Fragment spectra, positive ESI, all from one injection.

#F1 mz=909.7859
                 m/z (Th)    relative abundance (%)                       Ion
                  631.563                        39             C39H76NaO4+
                  627.535                        37
                  471.203                        34
                  319.226                        35
                  273.185                        59
                  121.102                        44                  C9H13+
                  109.102                        44                  C8H13+
                  107.086                        46                  C8H11+
                   95.086                        56                  C7H11+
                   93.070                        34                   C7H9+
                   91.955                        65
                   91.949                       100
                   83.086                        52                  C6H11+
                   81.070                        91                   C6H9+
ID: Best ion formula, uncertain: C57H106NaO6+. The call may need more than this one scan. The spectrum may be mixed. tR 19.1 min. Collision energy 27.5.

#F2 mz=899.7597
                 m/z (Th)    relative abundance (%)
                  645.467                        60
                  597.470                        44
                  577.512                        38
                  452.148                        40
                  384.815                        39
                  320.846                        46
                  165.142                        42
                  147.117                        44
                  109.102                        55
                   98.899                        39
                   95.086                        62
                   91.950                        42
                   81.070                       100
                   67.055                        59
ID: Best ion formula, uncertain: C55H102NaO7+. What was isolated is the M+2 isotope of that ion. The spectrum may be mixed. tR 19.1 min. Collision energy 27.5.

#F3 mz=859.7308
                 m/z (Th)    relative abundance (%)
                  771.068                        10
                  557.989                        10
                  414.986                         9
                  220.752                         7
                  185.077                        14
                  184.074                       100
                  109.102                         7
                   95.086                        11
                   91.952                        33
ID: Likely the lipid PC O-42:1 (C50H100NO7P, [M+H]+). What was isolated is the M+1 isotope of that ion. The spectrum may be mixed. tR 19.1 min. Collision energy 27.5.

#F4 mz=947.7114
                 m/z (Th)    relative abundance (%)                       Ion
                  947.715                       100               precursor
                  667.472                         7
                  645.485                        12
                  623.504                         7
                  619.472                        16
                  556.505                         7
                  121.102                        11                  C9H13+
                  107.086                         9                  C8H11+
                   95.086                        15                  C7H11+
                   93.070                        13                   C7H9+
                   91.949                        17
                   91.055                         9                   C7H7+
                   81.070                        13                   C6H9+
                   67.055                        11                   C5H7+
ID: Composition C61H96NaO6+; not identified further. This ion alone may not settle the call. The spectrum may be mixed. tR 19.2 min. Collision energy 27.5.

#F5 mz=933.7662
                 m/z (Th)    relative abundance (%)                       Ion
                  821.278                        34
                  636.510                        32
                  179.784                        30
                  109.101                        37                  C8H13+
                  107.086                        34                  C8H11+
                   95.086                        77                  C7H11+
                   93.070                        45                   C7H9+
                   91.951                       100
                   81.070                        63                   C6H9+
                   67.055                        52                   C5H7+
ID: Composition C59H101N2O6+; not identified further. This ion alone may not settle the call. tR 19.4 min. Collision energy 27.5.

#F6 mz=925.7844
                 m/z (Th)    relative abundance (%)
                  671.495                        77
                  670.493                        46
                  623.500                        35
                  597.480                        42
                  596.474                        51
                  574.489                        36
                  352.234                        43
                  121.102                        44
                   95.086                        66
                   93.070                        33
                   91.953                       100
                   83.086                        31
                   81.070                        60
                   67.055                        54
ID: Fragments with one fitting formula: 121.102 C9H13+, 95.086 C7H11+, 93.070 C7H9+, 83.086 C6H11+, 81.070 C6H9+, 67.055 C5H7+. The spectrum may be mixed. tR 19.4 min. Collision energy 27.5.

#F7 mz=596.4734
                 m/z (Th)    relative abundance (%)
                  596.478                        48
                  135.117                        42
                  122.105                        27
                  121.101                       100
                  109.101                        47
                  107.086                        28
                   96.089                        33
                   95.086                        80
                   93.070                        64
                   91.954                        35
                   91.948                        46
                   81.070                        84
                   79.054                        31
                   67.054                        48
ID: Fragments with one fitting formula: 135.117 C10H15+, 121.101 C9H13+, 109.101 C8H13+, 107.086 C8H11+, 95.086 C7H11+, 93.070 C7H9+, 81.070 C6H9+, 79.054 C6H7+, 67.054 C5H7+. tR 19.5 min. Collision energy 27.5.

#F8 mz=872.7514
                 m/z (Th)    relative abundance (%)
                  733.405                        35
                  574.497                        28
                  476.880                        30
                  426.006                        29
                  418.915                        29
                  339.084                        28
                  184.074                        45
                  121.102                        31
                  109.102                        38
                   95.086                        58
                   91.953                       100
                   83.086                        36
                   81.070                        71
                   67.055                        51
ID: Fragments with one fitting formula: 121.102 C9H13+, 109.102 C8H13+, 95.086 C7H11+, 83.086 C6H11+, 81.070 C6H9+, 67.055 C5H7+. tR 19.5 min. Collision energy 27.5.

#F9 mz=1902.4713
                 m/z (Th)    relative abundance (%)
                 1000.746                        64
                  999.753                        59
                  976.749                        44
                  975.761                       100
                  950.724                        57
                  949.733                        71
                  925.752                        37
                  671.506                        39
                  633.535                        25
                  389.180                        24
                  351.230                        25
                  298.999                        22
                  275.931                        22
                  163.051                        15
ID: Best ion formula, uncertain: C126H197O12+. This ion alone may not settle the call. Some main peaks are unassigned, so the spectrum may be mixed. tR 19.5 min. Collision energy 27.5.

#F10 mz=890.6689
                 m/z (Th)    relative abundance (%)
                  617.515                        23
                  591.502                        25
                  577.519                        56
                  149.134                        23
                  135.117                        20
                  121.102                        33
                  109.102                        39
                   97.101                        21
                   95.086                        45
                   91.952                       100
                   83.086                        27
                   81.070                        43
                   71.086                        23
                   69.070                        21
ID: Fragments with one fitting formula: 149.134 C11H17+, 135.117 C10H15+, 121.102 C9H13+, 109.102 C8H13+, 97.101 C7H13+, 95.086 C7H11+, 83.086 C6H11+, 81.070 C6H9+, 71.086 C5H11+, 69.070 C5H9+. The spectrum may be mixed. tR 19.5 min. Collision energy 27.5.

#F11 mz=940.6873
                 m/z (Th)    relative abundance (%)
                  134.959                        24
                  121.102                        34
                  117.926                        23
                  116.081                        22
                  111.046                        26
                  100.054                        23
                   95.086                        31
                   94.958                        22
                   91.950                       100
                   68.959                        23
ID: Fragments with one fitting formula: 121.102 C9H13+, 116.081 C4H10N3O+, 111.046 C6H7O2+, 95.086 C7H11+. tR 19.6 min. Collision energy 27.5.

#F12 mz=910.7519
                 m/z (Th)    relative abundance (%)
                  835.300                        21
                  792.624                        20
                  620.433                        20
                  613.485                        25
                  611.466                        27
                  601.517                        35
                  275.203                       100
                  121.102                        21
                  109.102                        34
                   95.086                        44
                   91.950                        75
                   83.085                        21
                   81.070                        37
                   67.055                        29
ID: Fragments with one fitting formula: 121.102 C9H13+, 109.102 C8H13+, 95.086 C7H11+, 83.085 C6H11+, 81.070 C6H9+, 67.055 C5H7+. tR 19.6 min. Collision energy 27.5.

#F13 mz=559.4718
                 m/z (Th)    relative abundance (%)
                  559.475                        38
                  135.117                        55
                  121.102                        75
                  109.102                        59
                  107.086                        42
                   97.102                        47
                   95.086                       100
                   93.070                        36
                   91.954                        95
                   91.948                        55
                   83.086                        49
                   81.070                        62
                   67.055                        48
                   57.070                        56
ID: Fragments with one fitting formula: 121.102 C9H13+, 109.102 C8H13+, 107.086 C8H11+, 97.102 C7H13+, 95.086 C7H11+, 93.070 C7H9+, 83.086 C6H11+, 81.070 C6H9+, 67.055 C5H7+, 57.070 C4H9+. tR 19.6 min. Collision energy 27.5.

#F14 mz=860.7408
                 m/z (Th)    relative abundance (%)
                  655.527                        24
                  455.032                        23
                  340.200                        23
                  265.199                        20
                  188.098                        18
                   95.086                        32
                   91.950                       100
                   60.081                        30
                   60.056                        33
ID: Fragments with one fitting formula: 95.086 C7H11+, 60.081 C3H10N+. tR 19.7 min. Collision energy 27.5.

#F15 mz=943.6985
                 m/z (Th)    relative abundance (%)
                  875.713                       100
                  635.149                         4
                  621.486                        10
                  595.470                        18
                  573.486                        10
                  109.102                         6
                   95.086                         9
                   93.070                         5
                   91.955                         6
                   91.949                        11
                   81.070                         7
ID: Fragments with one fitting formula: 109.102 C8H13+, 95.086 C7H11+, 81.070 C6H9+. tR 19.8 min. Collision energy 27.5.

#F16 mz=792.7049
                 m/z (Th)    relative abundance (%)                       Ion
                  551.504                        73               C35H67O4+
                  519.446                        50               C33H59O4+
                  313.276                        39               C19H37O3+
                  226.020                        25
                  173.026                        27
                  123.117                        34                  C9H15+
                  109.102                        29                  C8H13+
                   95.086                        57                  C7H11+
                   91.953                       100
                   83.086                        39                  C6H11+
                   81.070                        64                   C6H9+
                   71.086                        25                  C5H11+
                   67.055                        35                   C5H7+
                   57.070                        53                   C4H9+
ID: Composition C49H94NO6+; not identified further. Class: Glycerolipids. A better scan would help confirm this. tR 20.0 min. Collision energy 27.5.

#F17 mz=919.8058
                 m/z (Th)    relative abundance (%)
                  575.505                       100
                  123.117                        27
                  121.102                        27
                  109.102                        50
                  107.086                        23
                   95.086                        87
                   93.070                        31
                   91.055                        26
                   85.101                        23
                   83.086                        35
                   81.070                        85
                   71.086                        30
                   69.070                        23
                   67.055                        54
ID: Fragments with one fitting formula: 123.117 C9H15+, 121.102 C9H13+, 109.102 C8H13+, 107.086 C8H11+, 95.086 C7H11+, 93.070 C7H9+, 91.055 C7H7+, 85.101 C6H13+, 83.086 C6H11+, 81.070 C6H9+, 71.086 C5H11+, 69.070 C5H9+, 67.055 C5H7+. Commonly read as 91.055 (benzyl or tropylium), though other structures fit. The spectrum may be mixed. tR 20.0 min. Collision energy 27.5.

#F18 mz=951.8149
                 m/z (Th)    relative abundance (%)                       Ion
                  671.503                        67             C40H67N2O6+
                  669.488                       100             C40H65N2O6+
                  649.521                        23
                  647.504                        75             C38H67N2O6+
                  623.503                        88
                  601.521                        58
                  351.230                        46
                  121.102                        24                  C9H13+
                  109.102                        26                  C8H13+
                   95.086                        43                  C7H11+
                   93.070                        25                   C7H9+
                   91.055                        19                   C7H7+
                   81.070                        44                   C6H9+
                   67.055                        32                   C5H7+
ID: Best ion formula, uncertain: C60H107N2O6+. This ion alone may not settle the call. The spectrum may be mixed. tR 20.1 min. Collision energy 27.5.

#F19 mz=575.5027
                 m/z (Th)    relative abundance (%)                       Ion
                  575.506                        63               precursor
                  135.117                        19                 C10H15+
                  123.117                        32                  C9H15+
                  121.102                        26                  C9H13+
                  109.102                        55                  C8H13+
                   97.101                        27                  C7H13+
                   95.086                       100                  C7H11+
                   85.102                        34                  C6H13+
                   83.086                        50                  C6H11+
                   81.070                        85                   C6H9+
                   71.086                        44                  C5H11+
                   69.070                        33                   C5H9+
                   67.055                        54                   C5H7+
                   57.070                        50                   C4H9+
ID: Best ion formula, uncertain: C37H67O4+. The call may need more than this one scan. tR 20.1 min. Collision energy 27.5.

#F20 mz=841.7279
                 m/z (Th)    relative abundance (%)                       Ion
                  599.502                        58               C39H67O4+
                  585.494                        45               C38H65O4+
                  563.507                        58               C36H67O4+
                  299.258                        52               C18H35O3+
                  261.222                       100                C18H29O+
                  135.117                        51                 C10H15+
                  109.102                        85                  C8H13+
                   95.086                        97                  C7H11+
                   91.949                        47
                   83.086                        54                  C6H11+
                   81.070                        98                   C6H9+
                   71.086                        48                  C5H11+
                   69.070                        59                   C5H9+
                   67.055                        70                   C5H7+
ID: Best ion formula, uncertain: C54H97O6+. tR 20.2 min. Collision energy 27.5.

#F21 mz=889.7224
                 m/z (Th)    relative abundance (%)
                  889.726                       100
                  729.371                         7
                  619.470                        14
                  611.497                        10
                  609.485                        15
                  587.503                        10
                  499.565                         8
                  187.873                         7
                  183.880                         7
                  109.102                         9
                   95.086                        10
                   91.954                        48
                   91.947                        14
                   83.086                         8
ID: Composition C56H98NaO6+; not identified further. This ion alone may not settle the call. The spectrum may be mixed. tR 20.3 min. Collision energy 27.5.

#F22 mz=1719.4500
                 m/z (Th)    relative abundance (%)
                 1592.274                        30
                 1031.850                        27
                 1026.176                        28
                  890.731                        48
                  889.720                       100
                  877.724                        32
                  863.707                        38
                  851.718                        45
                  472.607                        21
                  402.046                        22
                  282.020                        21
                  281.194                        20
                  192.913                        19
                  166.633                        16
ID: Best ion formula, uncertain: C110H192NO12+. This ion alone may not settle the call. Some main peaks are unassigned, so the spectrum may be mixed. tR 20.3 min. Collision energy 27.5.

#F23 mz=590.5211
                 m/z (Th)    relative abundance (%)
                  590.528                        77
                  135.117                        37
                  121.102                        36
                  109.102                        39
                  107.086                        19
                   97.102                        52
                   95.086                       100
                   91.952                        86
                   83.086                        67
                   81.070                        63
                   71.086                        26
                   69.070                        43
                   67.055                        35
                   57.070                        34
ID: Fragments with one fitting formula: 135.117 C10H15+, 121.102 C9H13+, 109.102 C8H13+, 107.086 C8H11+, 97.102 C7H13+, 95.086 C7H11+, 83.086 C6H11+, 81.070 C6H9+, 71.086 C5H11+, 69.070 C5H9+, 67.055 C5H7+, 57.070 C4H9+. tR 20.5 min. Collision energy 27.5.

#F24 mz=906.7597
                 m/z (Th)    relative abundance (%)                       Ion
                  906.755                       100               precursor
                  578.524                        43
                  577.522                        24
                  312.241                        33             C20H33NaO+•
                  311.238                        53
                  294.231                        20              C14H32NO5+
                  293.227                        37
                  121.102                        29                  C9H13+
                  109.102                        31                  C8H13+
                   95.086                        53                  C7H11+
                   83.086                        26                  C6H11+
                   81.070                        45                   C6H9+
                   69.070                        21                   C5H9+
                   67.054                        27                   C5H7+
ID: Best ion formula, uncertain: C56H101NNaO6+. This ion alone may not settle the call. tR 20.5 min. Collision energy 27.5.

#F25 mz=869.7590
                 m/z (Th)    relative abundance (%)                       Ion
                  869.755                        50               precursor
                  599.499                        87
                  543.477                        32               C36H63O3+
                  261.222                        61                C18H29O+
                  135.117                        48                 C10H15+
                  121.102                        43                  C9H13+
                  109.102                        61                  C8H13+
                   95.086                        80                  C7H11+
                   91.952                        88
                   83.086                        54                  C6H11+
                   81.070                       100                   C6H9+
                   71.086                        52                  C5H11+
                   69.070                        36                   C5H9+
                   67.055                        32                   C5H7+
ID: Best ion formula, uncertain: C56H101O6+. tR 20.7 min. Collision energy 27.5.

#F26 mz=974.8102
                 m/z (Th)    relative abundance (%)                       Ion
                  906.761                        51 C58H100NO6+ (loss of C5H8)
                  341.305                        68               C21H41O3+
                  171.117                        53                 C13H15+
                  133.101                        52                 C10H13+
                  121.102                        64                  C9H13+
                  119.086                        71                  C9H11+
                  109.102                        56                  C8H13+
                  105.070                        63                   C8H9+
                   95.086                        79                  C7H11+
                   93.070                        74                   C7H9+
                   91.952                        88
                   91.055                        78                   C7H7+
                   83.086                        51                  C6H11+
                   81.070                       100                   C6H9+
ID: Best ion formula, uncertain: C63H108NO6+. tR 20.8 min. Collision energy 27.5.

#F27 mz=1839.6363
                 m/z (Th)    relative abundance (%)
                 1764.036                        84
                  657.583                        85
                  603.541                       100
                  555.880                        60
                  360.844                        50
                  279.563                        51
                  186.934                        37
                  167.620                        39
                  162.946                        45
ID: Composition C118H216NO12+; not identified further. This ion alone may not settle the call. Some main peaks are unassigned, so the spectrum may be mixed. tR 21.2 min. Collision energy 27.5.

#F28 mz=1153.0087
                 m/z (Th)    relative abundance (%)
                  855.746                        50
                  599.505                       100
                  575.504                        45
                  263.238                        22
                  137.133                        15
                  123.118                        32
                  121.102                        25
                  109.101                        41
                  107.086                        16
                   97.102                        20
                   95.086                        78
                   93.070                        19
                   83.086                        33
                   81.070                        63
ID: Fragments with one fitting formula: 137.133 C10H17+, 123.118 C9H15+, 121.102 C9H13+, 109.101 C8H13+, 107.086 C8H11+, 97.102 C7H13+, 95.086 C7H11+, 93.070 C7H9+, 83.086 C6H11+, 81.070 C6H9+. tR 21.5 min. Collision energy 27.5.

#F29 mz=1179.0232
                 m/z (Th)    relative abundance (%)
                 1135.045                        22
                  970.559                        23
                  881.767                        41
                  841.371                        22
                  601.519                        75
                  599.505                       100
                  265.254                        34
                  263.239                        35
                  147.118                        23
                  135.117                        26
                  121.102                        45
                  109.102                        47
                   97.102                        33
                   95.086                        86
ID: Fragments with one fitting formula: 147.118 C11H15+, 121.102 C9H13+, 109.102 C8H13+, 97.102 C7H13+, 95.086 C7H11+. tR 21.5 min. Collision energy 27.5.

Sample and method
Source: Mus musculus
Instrument: Thermo Q Exactive Orbitrap
Material: blood plasma
Medium: control diet
Treatment: vehicle
Sample: diet: ctrl; sample source: Plasma; chromatography: Reversed phase; Thermo Acclaim C30 (150 x 2.1mm,3um)
Dataset: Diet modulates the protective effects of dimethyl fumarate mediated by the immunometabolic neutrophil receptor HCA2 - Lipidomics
